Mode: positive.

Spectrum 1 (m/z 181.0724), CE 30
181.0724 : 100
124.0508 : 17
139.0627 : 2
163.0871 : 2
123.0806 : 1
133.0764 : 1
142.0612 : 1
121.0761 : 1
Likely Theophylline, Cn1c(=O)c2[nH]cnc2n(C)c1=O (C7H8N4O2, [M+H]+). Class: Imidazopyrimidines. Estimated probability 0.76. RT 1.6 min.
Annotated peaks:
181.0724 precursor
124.0508 C5H6N3O+ (loss of C2H3NO)
Possible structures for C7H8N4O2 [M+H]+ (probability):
Theophylline, Cn1c(=O)c2[nH]cnc2n(C)c1=O: 0.76
Paraxanthine, Cn1c(O)nc2ncn(C)c2c1=O: 0.11
none of these: 0.13

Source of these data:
Organism or sample type: Homo sapiens
Acquired on: Thermo Q Exactive Plus Orbitrap
Sample metadata: material: jejunum lumen supernatant; time: time point 12; method: HILIC, positive mode; factor: Time point 12
Title: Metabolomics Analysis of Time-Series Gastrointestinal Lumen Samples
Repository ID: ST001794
